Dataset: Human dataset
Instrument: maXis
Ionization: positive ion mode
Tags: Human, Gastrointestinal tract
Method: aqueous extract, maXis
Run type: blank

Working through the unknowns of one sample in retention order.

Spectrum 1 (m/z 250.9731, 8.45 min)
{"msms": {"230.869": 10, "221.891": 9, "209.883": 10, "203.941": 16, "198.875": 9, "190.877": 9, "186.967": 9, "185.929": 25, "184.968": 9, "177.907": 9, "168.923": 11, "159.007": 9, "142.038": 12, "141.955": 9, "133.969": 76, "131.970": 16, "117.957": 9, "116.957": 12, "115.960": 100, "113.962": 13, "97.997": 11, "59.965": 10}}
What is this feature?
No formula scored well. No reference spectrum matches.

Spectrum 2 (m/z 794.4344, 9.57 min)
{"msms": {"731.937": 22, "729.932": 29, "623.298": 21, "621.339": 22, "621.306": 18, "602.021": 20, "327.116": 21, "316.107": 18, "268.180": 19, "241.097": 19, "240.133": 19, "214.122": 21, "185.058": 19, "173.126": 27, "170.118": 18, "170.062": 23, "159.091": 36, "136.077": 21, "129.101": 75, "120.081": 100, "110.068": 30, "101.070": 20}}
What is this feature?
Fragments with one fitting formula: 170.118 C9H16NO2+, 136.077 C8H10NO+, 101.070 C4H9N2O+. No formula scored well. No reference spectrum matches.

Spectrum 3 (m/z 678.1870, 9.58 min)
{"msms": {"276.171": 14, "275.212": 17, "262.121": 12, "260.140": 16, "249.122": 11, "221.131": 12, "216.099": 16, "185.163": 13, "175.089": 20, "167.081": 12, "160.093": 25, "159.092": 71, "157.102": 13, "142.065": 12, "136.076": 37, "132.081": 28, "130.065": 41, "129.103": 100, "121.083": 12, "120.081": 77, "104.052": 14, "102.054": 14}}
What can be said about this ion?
Fragments with one fitting formula: 157.102 C12H13+, 142.065 C10H8N+, 132.081 C9H10N+, 130.065 C9H8N+, 102.054 C4H8NO2+. No formula scored well. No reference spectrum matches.

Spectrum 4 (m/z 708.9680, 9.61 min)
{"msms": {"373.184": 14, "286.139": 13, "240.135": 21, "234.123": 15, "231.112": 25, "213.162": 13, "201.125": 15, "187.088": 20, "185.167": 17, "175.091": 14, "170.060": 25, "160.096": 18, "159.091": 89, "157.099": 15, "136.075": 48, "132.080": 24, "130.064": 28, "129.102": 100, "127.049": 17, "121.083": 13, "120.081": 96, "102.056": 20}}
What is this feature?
Fragments with one fitting formula: 132.080 C9H10N+, 102.056 C4H8NO2+. No formula scored well. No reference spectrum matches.

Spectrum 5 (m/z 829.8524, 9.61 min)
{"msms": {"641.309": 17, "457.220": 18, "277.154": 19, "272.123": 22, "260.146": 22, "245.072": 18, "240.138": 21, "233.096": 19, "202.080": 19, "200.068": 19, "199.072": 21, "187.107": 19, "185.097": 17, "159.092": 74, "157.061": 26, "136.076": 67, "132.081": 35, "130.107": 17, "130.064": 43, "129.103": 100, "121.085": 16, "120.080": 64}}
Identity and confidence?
Fragments with one fitting formula: 136.076 C8H10NO+, 132.081 C9H10N+. No formula scored well. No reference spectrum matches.

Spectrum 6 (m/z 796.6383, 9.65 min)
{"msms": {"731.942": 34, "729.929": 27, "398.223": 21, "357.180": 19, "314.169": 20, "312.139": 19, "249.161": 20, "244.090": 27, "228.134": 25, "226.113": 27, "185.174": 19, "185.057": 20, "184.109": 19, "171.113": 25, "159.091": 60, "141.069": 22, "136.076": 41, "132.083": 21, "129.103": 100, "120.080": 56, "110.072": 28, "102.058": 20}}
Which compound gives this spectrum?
Fragments with one fitting formula: 136.076 C8H10NO+. No formula scored well. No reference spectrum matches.

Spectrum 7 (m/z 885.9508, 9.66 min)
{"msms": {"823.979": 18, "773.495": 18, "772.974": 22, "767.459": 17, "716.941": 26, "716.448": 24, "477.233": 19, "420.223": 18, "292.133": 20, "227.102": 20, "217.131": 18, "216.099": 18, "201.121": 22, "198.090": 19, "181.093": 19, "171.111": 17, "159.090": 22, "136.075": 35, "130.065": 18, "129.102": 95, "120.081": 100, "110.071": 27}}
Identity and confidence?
Fragments with one fitting formula: 130.065 C9H8N+. No formula scored well. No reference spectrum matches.

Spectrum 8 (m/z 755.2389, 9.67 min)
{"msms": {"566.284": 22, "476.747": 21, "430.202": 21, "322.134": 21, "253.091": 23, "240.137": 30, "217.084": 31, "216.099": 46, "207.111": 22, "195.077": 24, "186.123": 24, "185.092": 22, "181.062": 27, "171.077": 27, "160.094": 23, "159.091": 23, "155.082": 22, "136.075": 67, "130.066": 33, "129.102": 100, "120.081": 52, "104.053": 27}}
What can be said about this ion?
No formula scored well. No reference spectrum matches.

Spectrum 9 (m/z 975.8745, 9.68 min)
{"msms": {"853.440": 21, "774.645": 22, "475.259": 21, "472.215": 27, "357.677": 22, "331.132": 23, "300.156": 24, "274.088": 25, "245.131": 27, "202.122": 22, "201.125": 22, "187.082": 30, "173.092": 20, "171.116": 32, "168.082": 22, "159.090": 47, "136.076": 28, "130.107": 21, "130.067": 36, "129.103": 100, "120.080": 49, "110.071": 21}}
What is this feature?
No formula scored well. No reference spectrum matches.

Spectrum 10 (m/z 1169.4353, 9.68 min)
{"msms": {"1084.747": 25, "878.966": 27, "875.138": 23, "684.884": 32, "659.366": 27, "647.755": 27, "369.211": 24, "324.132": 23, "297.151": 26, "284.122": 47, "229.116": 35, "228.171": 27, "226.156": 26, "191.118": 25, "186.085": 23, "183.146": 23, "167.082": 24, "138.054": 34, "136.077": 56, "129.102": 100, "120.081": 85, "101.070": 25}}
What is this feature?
Fragments with one fitting formula: 101.070 C4H9N2O+. No formula scored well. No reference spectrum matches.

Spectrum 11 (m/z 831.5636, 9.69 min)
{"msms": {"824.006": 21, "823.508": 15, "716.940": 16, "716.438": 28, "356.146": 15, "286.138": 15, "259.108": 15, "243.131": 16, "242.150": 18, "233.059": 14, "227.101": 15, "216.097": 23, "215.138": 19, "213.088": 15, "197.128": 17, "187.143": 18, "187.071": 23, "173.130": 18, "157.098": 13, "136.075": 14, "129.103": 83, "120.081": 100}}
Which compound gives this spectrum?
No formula scored well. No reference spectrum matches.

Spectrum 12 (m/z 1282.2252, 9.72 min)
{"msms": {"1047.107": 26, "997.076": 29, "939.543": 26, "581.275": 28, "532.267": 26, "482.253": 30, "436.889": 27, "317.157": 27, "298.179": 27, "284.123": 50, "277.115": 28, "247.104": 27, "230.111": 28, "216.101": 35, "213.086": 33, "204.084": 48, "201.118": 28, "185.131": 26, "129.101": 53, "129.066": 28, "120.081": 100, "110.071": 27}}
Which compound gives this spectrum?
No formula scored well. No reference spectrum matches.

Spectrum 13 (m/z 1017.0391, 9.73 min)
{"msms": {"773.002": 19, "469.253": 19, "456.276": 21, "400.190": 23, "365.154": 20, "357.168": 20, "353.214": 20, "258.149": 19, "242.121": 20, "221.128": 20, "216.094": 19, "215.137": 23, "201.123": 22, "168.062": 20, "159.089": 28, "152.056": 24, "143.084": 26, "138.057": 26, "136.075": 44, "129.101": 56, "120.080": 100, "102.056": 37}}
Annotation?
Fragments with one fitting formula: 102.056 C4H8NO2+. No formula scored well. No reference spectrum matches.

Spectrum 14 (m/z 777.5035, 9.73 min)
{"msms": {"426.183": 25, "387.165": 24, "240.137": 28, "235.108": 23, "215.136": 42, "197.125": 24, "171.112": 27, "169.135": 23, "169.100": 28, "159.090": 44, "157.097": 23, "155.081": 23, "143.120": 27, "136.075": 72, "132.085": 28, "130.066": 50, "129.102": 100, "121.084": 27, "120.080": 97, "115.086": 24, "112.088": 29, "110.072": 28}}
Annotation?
Fragments with one fitting formula: 130.066 C9H8N+, 115.086 C5H11N2O+. No formula scored well. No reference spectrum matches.

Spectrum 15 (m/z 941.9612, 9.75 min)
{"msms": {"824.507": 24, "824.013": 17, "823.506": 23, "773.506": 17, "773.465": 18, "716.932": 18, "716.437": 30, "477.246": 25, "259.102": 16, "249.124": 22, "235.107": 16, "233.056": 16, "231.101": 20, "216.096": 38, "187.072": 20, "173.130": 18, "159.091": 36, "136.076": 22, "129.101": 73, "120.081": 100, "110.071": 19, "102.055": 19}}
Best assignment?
Fragments with one fitting formula: 136.076 C8H10NO+, 102.055 C4H8NO2+. No formula scored well. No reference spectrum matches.

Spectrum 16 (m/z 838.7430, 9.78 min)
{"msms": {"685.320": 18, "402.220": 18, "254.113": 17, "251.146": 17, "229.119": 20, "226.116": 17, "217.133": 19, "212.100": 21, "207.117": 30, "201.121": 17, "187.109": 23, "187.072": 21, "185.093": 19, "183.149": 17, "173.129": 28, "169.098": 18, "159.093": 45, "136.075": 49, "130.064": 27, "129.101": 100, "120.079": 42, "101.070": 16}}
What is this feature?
Fragments with one fitting formula: 101.070 C4H9N2O+. No formula scored well. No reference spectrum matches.

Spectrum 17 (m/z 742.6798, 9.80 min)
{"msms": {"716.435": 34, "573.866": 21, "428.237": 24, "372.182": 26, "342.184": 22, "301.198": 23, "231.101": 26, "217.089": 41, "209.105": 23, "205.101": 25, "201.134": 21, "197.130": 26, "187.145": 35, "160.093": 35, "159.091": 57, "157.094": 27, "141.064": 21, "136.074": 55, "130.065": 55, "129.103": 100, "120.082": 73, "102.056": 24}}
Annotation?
Fragments with one fitting formula: 130.065 C9H8N+, 102.056 C4H8NO2+. No formula scored well. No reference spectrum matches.

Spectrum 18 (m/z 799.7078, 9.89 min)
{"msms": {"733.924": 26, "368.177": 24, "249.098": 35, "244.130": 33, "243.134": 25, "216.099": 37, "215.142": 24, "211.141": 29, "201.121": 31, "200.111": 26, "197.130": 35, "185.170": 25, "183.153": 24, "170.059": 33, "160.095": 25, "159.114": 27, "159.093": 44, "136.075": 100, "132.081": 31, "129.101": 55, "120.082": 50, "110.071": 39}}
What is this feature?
Fragments with one fitting formula: 132.081 C9H10N+. No formula scored well. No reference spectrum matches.

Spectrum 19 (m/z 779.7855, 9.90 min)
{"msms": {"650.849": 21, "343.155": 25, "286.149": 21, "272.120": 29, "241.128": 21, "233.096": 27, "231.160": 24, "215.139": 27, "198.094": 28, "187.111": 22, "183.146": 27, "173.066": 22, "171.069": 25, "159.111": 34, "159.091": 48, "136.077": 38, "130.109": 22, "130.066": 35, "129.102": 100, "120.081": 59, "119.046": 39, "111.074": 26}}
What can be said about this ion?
Fragments with one fitting formula: 159.091 C10H11N2+, 130.066 C9H8N+. No formula scored well. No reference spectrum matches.

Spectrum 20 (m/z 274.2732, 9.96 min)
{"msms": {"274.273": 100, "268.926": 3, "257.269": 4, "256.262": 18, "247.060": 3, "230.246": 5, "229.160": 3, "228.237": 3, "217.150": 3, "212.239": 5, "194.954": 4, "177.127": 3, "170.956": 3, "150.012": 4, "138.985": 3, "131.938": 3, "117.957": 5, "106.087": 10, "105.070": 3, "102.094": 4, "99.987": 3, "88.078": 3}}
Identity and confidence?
Neutral losses: H2O to 256.262. Fragments: 256.262 C16H34NO+, 230.246 C14H32NO+, 106.087 C4H12NO2+. Composition C16H36NO2+; not identified further.

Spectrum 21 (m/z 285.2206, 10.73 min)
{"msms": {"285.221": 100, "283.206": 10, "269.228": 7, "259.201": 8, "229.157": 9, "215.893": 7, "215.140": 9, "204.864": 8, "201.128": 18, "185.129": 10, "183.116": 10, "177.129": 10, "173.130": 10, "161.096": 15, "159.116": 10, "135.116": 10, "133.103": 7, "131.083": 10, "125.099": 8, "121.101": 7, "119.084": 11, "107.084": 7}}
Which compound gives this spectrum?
Neutral losses: C4H8 to 229.157. Fragment formulas: 201.128 C14H17O+, 183.116 C14H15+, 161.096 C11H13O+, 159.116 C12H15+, 135.116 C10H15+, 119.084 C9H11+. Composition C20H29O+; not identified further.

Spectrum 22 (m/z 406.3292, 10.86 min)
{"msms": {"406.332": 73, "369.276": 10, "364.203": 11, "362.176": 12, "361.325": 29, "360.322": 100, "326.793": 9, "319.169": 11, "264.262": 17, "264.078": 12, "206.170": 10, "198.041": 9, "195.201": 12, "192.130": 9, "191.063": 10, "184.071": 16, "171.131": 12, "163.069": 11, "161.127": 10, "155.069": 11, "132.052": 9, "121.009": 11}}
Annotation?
Neutral losses: CH2O2 to 360.322. Assigned ions: 360.322 C24H42NO+, 155.069 C8H11O3+. Best ion formula, uncertain: C25H44NO3+.
